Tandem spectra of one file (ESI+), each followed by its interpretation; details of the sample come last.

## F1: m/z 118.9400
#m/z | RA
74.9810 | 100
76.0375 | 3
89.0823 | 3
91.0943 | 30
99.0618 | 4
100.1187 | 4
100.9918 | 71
Reads as inorganic or metal-containing ion. This scan alone may not settle the call. Observed at 5.9 min.

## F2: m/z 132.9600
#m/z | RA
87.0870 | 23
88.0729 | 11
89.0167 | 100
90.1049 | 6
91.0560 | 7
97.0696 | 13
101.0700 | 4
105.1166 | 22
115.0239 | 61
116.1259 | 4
Reads as inorganic or metal-containing ion. This scan alone may not settle the call. Observed at 5.9 min.

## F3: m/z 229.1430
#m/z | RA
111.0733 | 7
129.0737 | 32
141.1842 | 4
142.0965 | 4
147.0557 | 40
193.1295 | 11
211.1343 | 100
Best ion formula, uncertain: C12H21O4+. This scan alone may not settle the call. Observed at 5.9 min.
Peak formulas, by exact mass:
211.1343 = C12H19O3+ (H2O lost)

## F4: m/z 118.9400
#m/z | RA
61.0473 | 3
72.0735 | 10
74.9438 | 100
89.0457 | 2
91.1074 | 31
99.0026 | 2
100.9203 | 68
Reads as inorganic or metal-containing ion. This scan alone may not settle the call. Observed at 6.0 min.

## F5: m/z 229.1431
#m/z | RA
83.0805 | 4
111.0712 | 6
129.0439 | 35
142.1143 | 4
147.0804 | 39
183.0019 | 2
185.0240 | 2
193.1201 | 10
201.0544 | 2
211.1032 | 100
Best ion formula, uncertain: C12H21O4+. This scan alone may not settle the call. Much of the strong signal is not assigned to this ion. Observed at 6.0 min.

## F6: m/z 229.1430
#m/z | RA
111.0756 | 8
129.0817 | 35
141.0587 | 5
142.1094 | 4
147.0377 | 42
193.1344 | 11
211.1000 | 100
Best ion formula, uncertain: C12H21O4+. This scan alone may not settle the call. Much of the strong signal is not assigned to this ion. Observed at 5.9 min.

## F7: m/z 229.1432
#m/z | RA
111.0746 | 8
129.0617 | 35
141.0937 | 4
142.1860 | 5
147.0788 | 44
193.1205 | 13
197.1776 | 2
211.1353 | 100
C12H21O4+; most likely C12H20O4 as [M+H]+. No structure assigned. Observed at 5.9 min.

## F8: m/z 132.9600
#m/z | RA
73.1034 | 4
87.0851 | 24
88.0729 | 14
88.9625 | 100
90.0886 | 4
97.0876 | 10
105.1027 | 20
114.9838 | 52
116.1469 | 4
Reads as inorganic or metal-containing ion. Observed at 5.9 min.

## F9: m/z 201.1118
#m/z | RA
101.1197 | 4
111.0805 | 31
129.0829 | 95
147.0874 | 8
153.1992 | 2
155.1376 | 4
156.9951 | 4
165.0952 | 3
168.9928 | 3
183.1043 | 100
Best ion formula, uncertain: C10H17O4+. The call may need more than this one scan. Observed at 5.9 min.

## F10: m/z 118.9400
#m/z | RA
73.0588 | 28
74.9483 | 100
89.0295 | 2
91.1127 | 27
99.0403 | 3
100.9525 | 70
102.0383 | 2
Reads as inorganic or metal-containing ion. This scan alone may not settle the call. Observed at 5.9 min.

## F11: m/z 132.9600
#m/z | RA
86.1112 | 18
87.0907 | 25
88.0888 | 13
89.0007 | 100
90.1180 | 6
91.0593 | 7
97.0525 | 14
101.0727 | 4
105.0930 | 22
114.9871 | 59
Reads as inorganic or metal-containing ion. This scan alone may not settle the call. Observed at 5.9 min.

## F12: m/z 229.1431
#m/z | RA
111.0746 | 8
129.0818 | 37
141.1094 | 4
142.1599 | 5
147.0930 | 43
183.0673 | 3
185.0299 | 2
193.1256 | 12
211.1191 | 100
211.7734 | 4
Best ion formula, uncertain: C12H21O4+. This scan alone may not settle the call. Much of the strong signal is not assigned to this ion. Observed at 5.9 min.

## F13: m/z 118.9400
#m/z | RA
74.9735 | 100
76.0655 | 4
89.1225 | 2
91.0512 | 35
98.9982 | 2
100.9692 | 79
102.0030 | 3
Reads as inorganic or metal-containing ion. This scan alone may not settle the call. Observed at 5.9 min.

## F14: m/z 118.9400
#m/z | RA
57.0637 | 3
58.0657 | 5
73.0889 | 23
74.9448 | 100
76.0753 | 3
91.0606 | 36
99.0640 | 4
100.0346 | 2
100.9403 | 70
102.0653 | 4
Reads as inorganic or metal-containing ion. Observed at 5.9 min.

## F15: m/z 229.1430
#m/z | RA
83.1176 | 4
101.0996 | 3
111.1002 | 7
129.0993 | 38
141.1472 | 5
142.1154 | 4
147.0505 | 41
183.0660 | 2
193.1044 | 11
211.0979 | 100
Best ion formula, uncertain: C12H21O4+. This scan alone may not settle the call. Much of the strong signal is not assigned to this ion. Observed at 5.9 min.

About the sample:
MS platform: LTQ Orbitrap Velos (Thermo Scientific)
Run type: pooled QC
Study: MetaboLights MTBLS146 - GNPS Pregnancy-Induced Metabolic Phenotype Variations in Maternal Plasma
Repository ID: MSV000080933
